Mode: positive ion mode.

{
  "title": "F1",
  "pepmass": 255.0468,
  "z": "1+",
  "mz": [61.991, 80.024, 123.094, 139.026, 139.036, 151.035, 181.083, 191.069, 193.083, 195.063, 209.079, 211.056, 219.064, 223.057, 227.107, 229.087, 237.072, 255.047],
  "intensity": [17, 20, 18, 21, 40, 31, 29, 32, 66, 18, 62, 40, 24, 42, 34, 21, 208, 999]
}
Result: Mass differences fit CO2 to 211.056. Low-mass fragments fit 80.024 C3H2N3+. Observed at 113 s.

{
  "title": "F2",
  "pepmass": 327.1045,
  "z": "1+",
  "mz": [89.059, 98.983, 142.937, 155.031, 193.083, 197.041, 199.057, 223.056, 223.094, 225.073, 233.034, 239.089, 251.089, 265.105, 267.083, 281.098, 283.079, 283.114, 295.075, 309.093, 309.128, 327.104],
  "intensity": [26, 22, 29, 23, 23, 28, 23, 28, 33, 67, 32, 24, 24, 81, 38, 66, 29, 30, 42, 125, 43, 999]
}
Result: Ion formula probably C13H20NaO8+. (p = 0.83). Observed at 185 s.
Peak formulas, by exact mass: 89.059 = C4H9O2+ | 155.031 = C5H8NaO4+ (C8H12O4 lost) | 193.083 = C9H14NaO3+ (C4H6O5 lost) | 197.041 = C7H10NaO5+ (C6H10O3 lost) | 199.057 = C7H12NaO5+ (C6H8O3 lost) | 223.094 = C10H16NaO4+ (C3H4O4 lost) | 225.073 = C9H14NaO5+ (C4H6O3 lost) | 239.089 = C10H16NaO5+ (C3H4O3 lost) | 251.089 = C11H16NaO5+ (C2H4O3 lost) | 265.105 = C12H18NaO5+ (CH2O3 lost) | 267.083 = C11H16NaO6+ (C2H4O2 lost) | 281.098 = C12H18NaO6+ (CH2O2 lost) | 283.114 = C12H20NaO6+ (CO2 lost) | 309.093 = C13H18NaO7+ (H2O lost) | 327.104 = precursor

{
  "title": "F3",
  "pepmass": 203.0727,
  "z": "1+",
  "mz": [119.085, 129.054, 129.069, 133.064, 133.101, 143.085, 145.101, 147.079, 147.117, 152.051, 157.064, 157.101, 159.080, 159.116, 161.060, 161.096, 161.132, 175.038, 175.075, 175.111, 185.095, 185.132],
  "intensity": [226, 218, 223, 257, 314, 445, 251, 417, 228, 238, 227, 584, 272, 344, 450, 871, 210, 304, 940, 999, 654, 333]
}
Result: Low-mass fragments fit 129.054 C6H9O3+. Observed at 325 s.

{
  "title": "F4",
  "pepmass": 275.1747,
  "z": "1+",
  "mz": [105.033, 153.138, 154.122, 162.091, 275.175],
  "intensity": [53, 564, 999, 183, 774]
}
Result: [M+H]+ of C16H22N2O2; best candidate, uncertain: N-[3-(2-oxoazepan-1-yl)propyl]benzamide, O=C(NCCCN1CCCCCC1=O)c1ccccc1. Likely class: Benzene and substituted derivatives. (p = 0.66). Observed at 335 s.
Peak formulas, by exact mass: 105.033 = C7H5O+ (C9H18N2O lost) | 153.138 = C9H17N2+ (C7H6O2 lost) | 154.122 = C9H16NO+ (C7H7NO lost) | 162.091 = C10H12NO+ (C6H11NO lost) | 275.175 = precursor
Chance of each structure for C16H22N2O2 [M+H]+: 0.66 N-[3-(2-oxoazepan-1-yl)propyl]benzamide, O=C(NCCCN1CCCCCC1=O)c1ccccc1 | 0.34 something else

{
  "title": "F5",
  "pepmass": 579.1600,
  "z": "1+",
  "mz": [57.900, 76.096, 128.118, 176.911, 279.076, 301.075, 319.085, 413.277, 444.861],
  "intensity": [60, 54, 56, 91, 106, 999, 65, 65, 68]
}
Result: Tentative formulas, best first: C29H27N2O11+, score 0.11. Observed at 442 s.

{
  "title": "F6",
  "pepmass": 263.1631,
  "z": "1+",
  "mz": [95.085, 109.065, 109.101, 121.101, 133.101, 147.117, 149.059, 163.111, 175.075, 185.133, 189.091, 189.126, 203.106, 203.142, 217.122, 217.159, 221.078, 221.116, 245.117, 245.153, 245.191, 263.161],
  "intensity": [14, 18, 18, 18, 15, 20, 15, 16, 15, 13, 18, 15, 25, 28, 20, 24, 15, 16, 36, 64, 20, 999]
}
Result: Mass differences fit H2O to 245.153, CH2O2 to 217.159, C2H6O to 217.122, C2H4O2 to 203.142. Low-mass fragments fit 163.111 C11H15O+, 147.117 C11H15+, 133.101 C10H13+, 121.101 C9H13+, 109.101 C8H13+, 109.065 C7H9O+, 95.085 C7H11+. Observed at 477 s.

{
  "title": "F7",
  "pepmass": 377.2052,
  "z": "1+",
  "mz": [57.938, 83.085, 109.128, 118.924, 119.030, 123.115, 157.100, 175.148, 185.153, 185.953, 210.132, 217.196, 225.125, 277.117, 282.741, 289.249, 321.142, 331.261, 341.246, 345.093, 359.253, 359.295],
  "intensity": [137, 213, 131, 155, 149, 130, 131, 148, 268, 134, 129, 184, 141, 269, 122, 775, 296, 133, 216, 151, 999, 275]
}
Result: The ion is C16H35NaO6P+. This scan alone may not settle the call. Observed at 569 s.

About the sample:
Source given for the study: environmental samples
Instrument: LTQ Orbitrap Elite
Material: sea spray aerosol on filter
Dataset: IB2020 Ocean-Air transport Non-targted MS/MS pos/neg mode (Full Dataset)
